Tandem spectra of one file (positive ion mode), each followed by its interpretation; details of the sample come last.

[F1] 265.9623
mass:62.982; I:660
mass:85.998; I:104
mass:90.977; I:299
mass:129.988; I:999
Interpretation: Likely inorganic or metal-containing ion. Confidence 0.80. tR 12.9 min.

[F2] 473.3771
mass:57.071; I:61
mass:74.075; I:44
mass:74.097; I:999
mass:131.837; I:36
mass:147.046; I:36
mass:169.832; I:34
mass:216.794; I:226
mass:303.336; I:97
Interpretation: Small ions: 74.097 C4H12N+. Ranked ion formulas (unconfirmed): C26H53N2O3S+ (36% of fragment height). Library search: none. tR 12.9 min.

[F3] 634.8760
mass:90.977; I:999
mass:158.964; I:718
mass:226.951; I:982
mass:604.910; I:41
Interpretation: Likely inorganic or metal-containing ion. Confidence 0.80. tR 12.9 min.

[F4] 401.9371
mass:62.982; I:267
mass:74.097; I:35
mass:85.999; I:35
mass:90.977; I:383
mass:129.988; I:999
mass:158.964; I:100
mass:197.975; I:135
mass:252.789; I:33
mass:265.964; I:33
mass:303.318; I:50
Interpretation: Likely inorganic or metal-containing ion. Confidence 0.80. tR 12.9 min.

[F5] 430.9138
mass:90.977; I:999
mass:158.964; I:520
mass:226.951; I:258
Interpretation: Probably not a sample metabolite as such: salt cluster ion, C6H6O12Na7+. Confidence 0.84. tR 13.0 min.

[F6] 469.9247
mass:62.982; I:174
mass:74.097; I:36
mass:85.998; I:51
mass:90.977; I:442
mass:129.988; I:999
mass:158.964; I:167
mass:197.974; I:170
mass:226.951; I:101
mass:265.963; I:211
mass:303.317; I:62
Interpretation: Likely inorganic or metal-containing ion. Confidence 0.80. tR 13.0 min.

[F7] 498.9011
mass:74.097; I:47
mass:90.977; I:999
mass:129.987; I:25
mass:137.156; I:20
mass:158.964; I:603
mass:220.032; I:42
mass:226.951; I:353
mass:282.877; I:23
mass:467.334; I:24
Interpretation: Probably not a sample metabolite as such: salt cluster ion, C7H3O10F6Na6+. Confidence 0.96. tR 13.0 min.

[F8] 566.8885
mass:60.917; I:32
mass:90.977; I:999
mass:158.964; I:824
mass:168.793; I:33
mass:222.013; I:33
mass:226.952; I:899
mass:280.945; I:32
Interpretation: Likely inorganic or metal-containing ion. Confidence 0.80. tR 13.0 min.

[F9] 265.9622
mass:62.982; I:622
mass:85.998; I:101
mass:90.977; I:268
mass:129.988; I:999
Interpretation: Likely inorganic or metal-containing ion. Confidence 0.80. tR 13.0 min.

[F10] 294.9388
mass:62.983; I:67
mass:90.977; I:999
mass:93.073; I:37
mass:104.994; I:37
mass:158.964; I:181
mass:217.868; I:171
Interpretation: Likely inorganic or metal-containing ion. Confidence 0.80. tR 13.0 min.

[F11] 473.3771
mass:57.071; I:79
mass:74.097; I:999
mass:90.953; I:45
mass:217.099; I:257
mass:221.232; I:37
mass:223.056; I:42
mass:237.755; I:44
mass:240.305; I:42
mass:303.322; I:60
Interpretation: Small ions: 74.097 C4H12N+. Ranked ion formulas (unconfirmed): C26H53N2O3S+ (33% of fragment height). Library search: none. tR 13.0 min.

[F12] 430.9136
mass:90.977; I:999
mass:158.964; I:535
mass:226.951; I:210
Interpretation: Probably not a sample metabolite as such: salt cluster ion, C6H6O12Na7+. Confidence 0.84. tR 13.0 min.

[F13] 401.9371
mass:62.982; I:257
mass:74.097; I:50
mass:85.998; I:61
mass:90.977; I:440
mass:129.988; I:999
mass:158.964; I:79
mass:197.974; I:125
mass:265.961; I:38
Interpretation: Likely inorganic or metal-containing ion. Confidence 0.80. tR 13.0 min.

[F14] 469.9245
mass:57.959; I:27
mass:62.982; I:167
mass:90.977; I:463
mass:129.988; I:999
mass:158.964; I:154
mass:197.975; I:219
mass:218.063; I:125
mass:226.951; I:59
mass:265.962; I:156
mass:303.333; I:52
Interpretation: Likely inorganic or metal-containing ion. Confidence 0.80. tR 13.1 min.

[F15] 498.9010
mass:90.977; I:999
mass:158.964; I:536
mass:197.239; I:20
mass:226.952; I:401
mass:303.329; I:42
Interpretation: Probably not a sample metabolite as such: salt cluster ion, C7H3O10F6Na6+. Confidence 0.96. tR 13.1 min.

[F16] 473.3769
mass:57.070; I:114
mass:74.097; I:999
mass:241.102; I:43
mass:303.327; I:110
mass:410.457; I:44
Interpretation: Small ions: 74.097 C4H12N+, 57.070 C4H9+. Ranked ion formulas (unconfirmed): C26H53N2O3S+ (74% of fragment height). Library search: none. tR 13.1 min.

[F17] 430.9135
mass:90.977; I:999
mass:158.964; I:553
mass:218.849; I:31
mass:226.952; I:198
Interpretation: Probably not a sample metabolite as such: salt cluster ion, C6H6O12Na7+. Confidence 0.84. tR 13.1 min.

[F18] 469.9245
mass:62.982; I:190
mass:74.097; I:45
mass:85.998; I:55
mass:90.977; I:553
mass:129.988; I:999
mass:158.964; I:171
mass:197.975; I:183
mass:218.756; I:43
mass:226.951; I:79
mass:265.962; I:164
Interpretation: Likely inorganic or metal-containing ion. Confidence 0.80. tR 13.1 min.

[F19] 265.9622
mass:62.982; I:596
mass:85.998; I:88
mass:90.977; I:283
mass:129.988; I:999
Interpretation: Likely inorganic or metal-containing ion. Confidence 0.80. tR 13.2 min.

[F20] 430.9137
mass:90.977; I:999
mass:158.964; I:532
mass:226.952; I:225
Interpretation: Probably not a sample metabolite as such: salt cluster ion, C6H6O12Na7+. Confidence 0.84. tR 13.2 min.

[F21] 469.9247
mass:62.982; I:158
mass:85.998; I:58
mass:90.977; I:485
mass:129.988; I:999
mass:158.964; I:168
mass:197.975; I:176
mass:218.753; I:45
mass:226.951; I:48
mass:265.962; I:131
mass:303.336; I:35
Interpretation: Likely inorganic or metal-containing ion. Confidence 0.80. tR 13.2 min.

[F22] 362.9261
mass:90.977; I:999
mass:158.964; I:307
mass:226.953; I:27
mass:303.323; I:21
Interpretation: Probably not a sample metabolite as such: salt cluster ion, C5H5O10Na6+. Confidence 0.94. tR 13.2 min.

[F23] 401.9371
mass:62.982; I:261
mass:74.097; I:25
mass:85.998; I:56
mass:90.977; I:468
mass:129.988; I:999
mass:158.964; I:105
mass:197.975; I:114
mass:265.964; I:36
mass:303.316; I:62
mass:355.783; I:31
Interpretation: Likely inorganic or metal-containing ion. Confidence 0.80. tR 13.2 min.

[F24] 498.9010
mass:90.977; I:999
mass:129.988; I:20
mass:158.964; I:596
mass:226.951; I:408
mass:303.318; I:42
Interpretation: Probably not a sample metabolite as such: salt cluster ion, C7H3O10F6Na6+. Confidence 0.96. tR 13.3 min.

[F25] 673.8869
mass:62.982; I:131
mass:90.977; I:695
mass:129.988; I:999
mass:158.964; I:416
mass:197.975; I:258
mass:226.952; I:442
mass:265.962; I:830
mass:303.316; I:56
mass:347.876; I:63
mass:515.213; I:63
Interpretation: Likely inorganic or metal-containing ion. Confidence 0.80. tR 13.3 min.

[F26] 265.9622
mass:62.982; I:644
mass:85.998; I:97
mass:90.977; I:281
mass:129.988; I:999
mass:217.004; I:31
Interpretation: Likely inorganic or metal-containing ion. Confidence 0.80. tR 13.3 min.

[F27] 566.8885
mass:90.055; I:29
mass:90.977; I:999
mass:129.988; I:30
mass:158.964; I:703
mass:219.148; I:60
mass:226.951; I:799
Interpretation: Likely inorganic or metal-containing ion. Confidence 0.80. tR 13.3 min.

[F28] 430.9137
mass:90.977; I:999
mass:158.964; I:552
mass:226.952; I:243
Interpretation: Probably not a sample metabolite as such: salt cluster ion, C6H6O12Na7+. Confidence 0.84. tR 13.3 min.

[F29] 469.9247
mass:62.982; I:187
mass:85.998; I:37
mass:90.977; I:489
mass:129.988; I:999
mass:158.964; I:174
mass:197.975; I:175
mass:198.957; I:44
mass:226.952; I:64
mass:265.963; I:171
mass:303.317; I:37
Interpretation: Likely inorganic or metal-containing ion. Confidence 0.80. tR 13.3 min.

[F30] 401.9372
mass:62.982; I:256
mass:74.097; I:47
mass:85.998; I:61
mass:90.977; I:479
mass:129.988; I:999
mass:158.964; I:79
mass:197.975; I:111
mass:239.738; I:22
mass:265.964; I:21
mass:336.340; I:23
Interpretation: Likely inorganic or metal-containing ion. Confidence 0.80. tR 13.3 min.

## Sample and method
Source given for the study: environmental samples
MS platform: Q Exactive HF
Preparation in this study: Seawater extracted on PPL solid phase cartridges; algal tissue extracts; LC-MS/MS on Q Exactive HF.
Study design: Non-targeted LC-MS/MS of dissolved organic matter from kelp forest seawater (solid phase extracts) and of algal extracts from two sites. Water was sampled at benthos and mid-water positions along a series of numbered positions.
This injection: water position: Benthos; extract: PPL solid phase extraction; setting: kelp forest site 1; material: seawater dissolved organic matter
Title: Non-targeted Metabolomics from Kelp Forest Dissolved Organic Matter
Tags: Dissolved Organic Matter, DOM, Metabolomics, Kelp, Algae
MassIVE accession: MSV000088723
